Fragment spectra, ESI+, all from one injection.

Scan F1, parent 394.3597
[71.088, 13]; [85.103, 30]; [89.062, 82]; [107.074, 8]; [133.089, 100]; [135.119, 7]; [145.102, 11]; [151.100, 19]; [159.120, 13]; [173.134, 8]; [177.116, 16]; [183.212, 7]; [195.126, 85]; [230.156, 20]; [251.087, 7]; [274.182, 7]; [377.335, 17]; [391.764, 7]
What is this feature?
Neutral losses: NH3 to 377.335. Small ions: 89.062 C4H9O2+. Often a marker: 89.062 (polyethylene glycol unit); isomers are possible. Elutes at 454 s.

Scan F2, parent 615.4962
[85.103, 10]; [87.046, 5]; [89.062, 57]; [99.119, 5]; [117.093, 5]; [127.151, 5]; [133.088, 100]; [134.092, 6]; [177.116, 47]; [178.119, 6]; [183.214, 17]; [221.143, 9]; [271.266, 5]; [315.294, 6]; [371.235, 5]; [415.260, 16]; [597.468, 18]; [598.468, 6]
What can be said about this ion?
Ranked ion formulas (unconfirmed): C34H67N2O7+ (81% of fragment height). Small ions: 117.093 C6H13O2+, 89.062 C4H9O2+, 85.103 C6H13+. Often a marker: 89.062 (polyethylene glycol unit); isomers are possible. Elutes at 457 s.

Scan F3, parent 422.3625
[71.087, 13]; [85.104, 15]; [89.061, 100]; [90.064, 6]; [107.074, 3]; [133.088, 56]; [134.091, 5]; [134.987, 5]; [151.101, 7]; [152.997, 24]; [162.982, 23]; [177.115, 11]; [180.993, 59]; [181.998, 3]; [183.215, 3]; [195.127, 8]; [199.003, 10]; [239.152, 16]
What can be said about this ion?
Small ions: 89.061 C4H9O2+, 71.087 C5H11+. Often a marker: 89.061 (polyethylene glycol unit); isomers are possible. Elutes at 460 s.

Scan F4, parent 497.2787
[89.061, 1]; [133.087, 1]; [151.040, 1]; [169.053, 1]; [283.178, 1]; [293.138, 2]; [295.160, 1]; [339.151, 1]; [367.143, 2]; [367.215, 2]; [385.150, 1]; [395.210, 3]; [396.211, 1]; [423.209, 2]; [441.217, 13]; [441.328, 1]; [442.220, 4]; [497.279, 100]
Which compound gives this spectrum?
Tentative composition C24H42NaO9+. This scan alone may not settle the call. Elutes at 463 s.

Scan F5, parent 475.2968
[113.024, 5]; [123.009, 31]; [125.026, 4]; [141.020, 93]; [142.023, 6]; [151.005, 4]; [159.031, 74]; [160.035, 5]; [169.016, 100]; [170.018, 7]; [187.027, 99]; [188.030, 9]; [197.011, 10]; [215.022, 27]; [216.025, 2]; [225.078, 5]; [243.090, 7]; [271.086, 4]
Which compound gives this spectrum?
Tentative composition C24H43O9+. This scan alone may not settle the call. Much of the strong signal is not assigned to this ion. Elutes at 463 s.

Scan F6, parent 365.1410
[89.025, 6] C3H5O3+; [180.995, 4]; [237.188, 8]; [243.103, 9] C15H15O3+; [251.050, 5]; [365.141, 100]
Annotation?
Ion C20H22NaO5+, likely [M+Na]+ of C20H22O5; structure open. Class: Benzene and substituted derivatives. This scan alone may not settle the call. Confidence 0.80. Elutes at 463 s.
Ranked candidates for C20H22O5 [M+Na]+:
  Di(propylene glycol) dibenzoate, CC(COCC(C)OC(=O)c1ccccc1)OC(=O)c1ccccc1 (0.20)
  2-(2-benzoyloxypropoxy)propyl benzoate, CC(COC(=O)c1ccccc1)OCC(C)OC(=O)c1ccccc1 (0.15)
  3-(3-benzoyloxypropoxy)propyl benzoate, O=C(OCCCOCCCOC(=O)c1ccccc1)c1ccccc1 (0.10)
  2-(1-benzoyloxypropan-2-yloxy)propyl benzoate, CC(COC(=O)c1ccccc1)OC(C)COC(=O)c1ccccc1 (0.05)
  other (0.50)

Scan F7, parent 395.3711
[81.072, 25]; [89.061, 28]; [95.087, 26] C7H11+; [105.071, 22] C8H9+; [107.087, 21] C8H11+; [109.103, 19] C8H13+; [123.119, 16]; [131.087, 31] C10H11+; [133.103, 48] C10H13+; [145.103, 100] C11H13+; [147.119, 54] C11H15+; [157.104, 28]; [159.119, 100] C12H15+; [161.135, 21]; [173.135, 26] C13H17+; [199.152, 20]; [213.167, 20]; [395.372, 82] precursor
Annotation?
Ion C29H47+, likely [M+H-2H2O]+ of C29H50O2; structure open. Class: Steroids and steroid derivatives. Confidence 0.90. Elutes at 466 s.

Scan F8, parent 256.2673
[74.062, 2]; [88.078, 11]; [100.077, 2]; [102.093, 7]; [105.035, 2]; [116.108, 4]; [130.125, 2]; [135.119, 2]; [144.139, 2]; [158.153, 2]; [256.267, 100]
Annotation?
Small ions: 102.093 C5H12NO+, 74.062 C3H8NO+. Elutes at 468 s.

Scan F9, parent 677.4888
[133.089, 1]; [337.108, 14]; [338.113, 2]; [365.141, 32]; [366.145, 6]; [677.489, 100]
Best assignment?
Tentative composition C34H70NaO11+. This ion alone may not settle the call. Confidence 0.70. Elutes at 470 s.

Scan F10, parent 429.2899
[107.088, 7]; [125.061, 9] C7H9O2+; [125.097, 35] C8H13O+; [135.080, 6] C9H11O+; [151.077, 79] C9H11O2+; [152.080, 10]; [161.063, 5]; [165.055, 5] C9H9O3+; [169.087, 5] C9H13O3+; [179.073, 69] C10H11O3+; [180.076, 6]; [197.083, 41] C10H13O4+; [198.085, 7]; [207.068, 17] C11H11O4+; [225.079, 100]; [226.083, 12]; [427.311, 15]; [427.346, 15]
Best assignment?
Ion C23H41O7+, likely [M+H]+ of C23H40O7; structure open. This scan alone may not settle the call. Confidence 0.74. Elutes at 473 s.

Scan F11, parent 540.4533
[71.086, 10] C5H11+; [85.104, 15]; [89.061, 70]; [117.093, 56] C6H13O2+; [133.088, 100]; [175.135, 31]; [177.115, 49]; [197.231, 14]; [233.174, 9] C12H25O4+; [283.181, 10]; [313.207, 12]; [327.206, 50] C14H31O8+; [371.243, 12]; [389.254, 11]; [447.306, 11]; [505.347, 13]; [523.421, 17] C28H59O8+; [524.436, 15]
Annotation?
Tentative composition C28H62NO8+. Class: Organooxygen compounds. Confidence 0.77. Elutes at 474 s.

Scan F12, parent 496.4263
[85.102, 18] C6H13+; [89.060, 100]; [107.088, 10]; [133.087, 80]; [134.089, 10]; [149.136, 8]; [177.115, 45]; [261.113, 18]; [283.179, 38] C12H27O7+; [439.198, 15]; [477.350, 9]; [479.404, 14]; [493.341, 9]; [494.335, 9]; [494.571, 56]
What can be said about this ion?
Tentative composition C26H58NO7+. This scan alone may not settle the call. Confidence 0.87. Elutes at 475 s.

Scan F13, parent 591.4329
[411.367, 100] C29H47O+; [412.371, 32]; [413.373, 5]; [429.379, 4]; [589.435, 16]
Best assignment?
Tentative composition C35H59O7+. This scan alone may not settle the call. Confidence 0.63. Elutes at 479 s.
Ranked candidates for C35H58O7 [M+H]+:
  CCC(CCC(C)C1CCC2C3C(=O)C=C4CC(OC5OC(CO)C(O)C(O)C5O)CCC4(C)C3CCC12C)C(C)C (0.16)
  other (0.84)

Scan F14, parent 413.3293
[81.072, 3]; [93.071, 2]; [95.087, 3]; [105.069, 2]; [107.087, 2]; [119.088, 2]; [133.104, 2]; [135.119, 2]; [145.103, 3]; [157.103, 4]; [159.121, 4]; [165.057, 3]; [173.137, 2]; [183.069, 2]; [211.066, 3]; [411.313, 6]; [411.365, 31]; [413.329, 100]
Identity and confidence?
Small ions: 107.087 C8H11+, 95.087 C7H11+, 93.071 C7H9+, 81.072 C6H9+. Elutes at 480 s.

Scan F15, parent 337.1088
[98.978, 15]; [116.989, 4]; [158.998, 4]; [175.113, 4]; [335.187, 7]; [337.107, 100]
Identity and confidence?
Tentative composition C18H18NaO5+. This scan alone may not settle the call. Elutes at 481 s.

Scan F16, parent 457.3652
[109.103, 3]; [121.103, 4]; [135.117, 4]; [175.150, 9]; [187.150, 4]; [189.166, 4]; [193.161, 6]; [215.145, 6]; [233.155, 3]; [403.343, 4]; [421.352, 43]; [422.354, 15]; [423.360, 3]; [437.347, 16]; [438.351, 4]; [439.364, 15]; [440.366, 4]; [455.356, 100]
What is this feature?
Ranked ion formulas (unconfirmed): C30H49O3+ (90% of fragment height). Elutes at 484 s.

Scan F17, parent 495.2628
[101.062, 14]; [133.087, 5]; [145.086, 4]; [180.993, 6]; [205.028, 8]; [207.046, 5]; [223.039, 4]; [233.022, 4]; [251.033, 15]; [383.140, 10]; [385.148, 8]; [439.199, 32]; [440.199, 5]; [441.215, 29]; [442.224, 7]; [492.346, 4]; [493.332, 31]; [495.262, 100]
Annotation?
Tentative composition C30H40O4P+. This scan alone may not settle the call. Elutes at 484 s.

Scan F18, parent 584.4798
[85.102, 20] C6H13+; [89.061, 71] C4H9O2+; [97.102, 14] C7H13+; [117.094, 19]; [127.154, 11]; [133.088, 100] C6H13O3+; [134.090, 12]; [175.138, 11]; [177.114, 49]; [197.230, 11]; [267.157, 13] C15H23O4+; [285.282, 18] C18H37O2+; [365.138, 16]; [371.232, 16] C16H35O9+; [395.209, 29]; [531.236, 13]; [567.461, 25]; [581.295, 12]
Identity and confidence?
Tentative composition C30H66NO9+. This scan alone may not settle the call. Confidence 0.69. Elutes at 485 s.

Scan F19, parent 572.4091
[115.078, 14]; [117.092, 100] C6H13O2+; [175.136, 40]; [233.179, 13]; [255.160, 21] C14H23O4+; [261.112, 56] C15H17O4+; [313.203, 23] C17H29O5+; [331.216, 14] C17H31O6+; [337.109, 95]; [338.113, 17]; [365.140, 55]; [371.244, 14] C20H35O6+; [389.256, 24] C20H37O7+; [393.359, 21]; [447.292, 20] C23H43O8+; [487.328, 14] C26H47O8+; [563.377, 13]; [569.399, 26]
Which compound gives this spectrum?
Tentative composition C31H58NO8+. The call may need more than this one scan. Confidence 0.65. Elutes at 487 s.

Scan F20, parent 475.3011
[109.104, 3]; [113.024, 4]; [139.004, 16]; [147.119, 4]; [157.015, 4]; [185.011, 8]; [213.003, 7]; [251.050, 85]; [252.053, 9]; [307.113, 100] C16H20O4P+; [308.114, 16]; [309.118, 3]; [363.176, 98] C20H28O4P+; [364.179, 25]; [365.182, 3]; [419.242, 10]; [472.342, 10]; [473.337, 6]
What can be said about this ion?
Ion C28H44O4P+, likely [M+H]+ of C28H43O4P; structure open. Class: Organic phosphoric acids and derivatives. Confidence 0.88. Elutes at 488 s.
Ranked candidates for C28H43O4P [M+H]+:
  bis(2,4-ditert-butylphenyl) hydrogen phosphate, CC(C)(C)c1ccc(OP(=O)(O)Oc2ccc(C(C)(C)C)cc2C(C)(C)C)c(C(C)(C)C)c1 (0.30)
  bis(2,6-ditert-butylphenyl) hydrogen phosphate, CC(C)(C)c1cccc(C(C)(C)C)c1OP(=O)(O)Oc1c(C(C)(C)C)cccc1C(C)(C)C (0.07)
  CC(C)(C)CC(C)(C)c1ccc(OP(=O)(O)Oc2ccc(C(C)(C)CC(C)(C)C)cc2)cc1 (0.04)
  bis(3,5-ditert-butylphenyl) hydrogen phosphate, CC(C)(C)c1cc(OP(=O)(O)Oc2cc(C(C)(C)C)cc(C(C)(C)C)c2)cc(C(C)(C)C)c1 (0.03)
  other (0.56)

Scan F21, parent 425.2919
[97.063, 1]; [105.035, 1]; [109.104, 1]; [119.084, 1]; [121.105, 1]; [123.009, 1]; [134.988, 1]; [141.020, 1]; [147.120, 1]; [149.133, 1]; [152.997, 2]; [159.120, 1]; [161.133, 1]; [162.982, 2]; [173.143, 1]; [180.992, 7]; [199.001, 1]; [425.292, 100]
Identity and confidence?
Small ions: 149.133 C11H17+. Elutes at 492 s.

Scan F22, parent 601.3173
[177.031, 2]; [179.070, 10]; [259.037, 12]; [315.100, 34]; [316.104, 4]; [365.141, 1]; [443.187, 3]; [445.201, 2]; [471.180, 8] C20H33NaO9P+; [472.183, 2]; [499.248, 10]; [500.251, 3]; [501.264, 4]; [527.244, 14] C24H41NaO9P+; [528.245, 4]; [545.255, 15] C24H43NaO10P+; [546.259, 5]; [601.318, 100] precursor
What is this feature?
Ion C28H51NaO10P+, likely [M+Na]+ of C28H51O10P; structure open. This scan alone may not settle the call. Confidence 0.77. Elutes at 493 s.

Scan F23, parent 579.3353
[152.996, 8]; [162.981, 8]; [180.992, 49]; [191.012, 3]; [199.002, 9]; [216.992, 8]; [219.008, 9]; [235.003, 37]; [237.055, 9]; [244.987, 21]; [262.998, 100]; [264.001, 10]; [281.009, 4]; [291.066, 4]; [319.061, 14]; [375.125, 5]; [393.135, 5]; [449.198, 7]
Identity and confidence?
Tentative composition C28H52O10P+. This scan alone may not settle the call. Elutes at 495 s.

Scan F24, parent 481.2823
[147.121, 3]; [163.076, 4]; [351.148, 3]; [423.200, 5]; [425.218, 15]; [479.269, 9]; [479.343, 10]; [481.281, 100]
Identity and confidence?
Tentative composition C32H37N2O2+. This scan alone may not settle the call. Elutes at 496 s.

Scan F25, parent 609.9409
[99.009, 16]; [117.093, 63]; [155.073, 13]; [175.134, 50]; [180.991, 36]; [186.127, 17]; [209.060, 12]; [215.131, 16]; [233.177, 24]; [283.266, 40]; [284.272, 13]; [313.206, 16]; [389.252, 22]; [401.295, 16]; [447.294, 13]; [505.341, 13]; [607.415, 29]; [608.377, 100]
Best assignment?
Small ions: 99.009 C4H3O3+. Elutes at 501 s.

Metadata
Species: Homo sapiens
Instrument: maXis
Preparation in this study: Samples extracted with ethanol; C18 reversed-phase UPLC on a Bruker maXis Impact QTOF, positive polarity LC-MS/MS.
Material: oral cavity swab
Method: C18 RP-UPLC maXis Impact positive mode
Clinical group: healthy late preterm infant
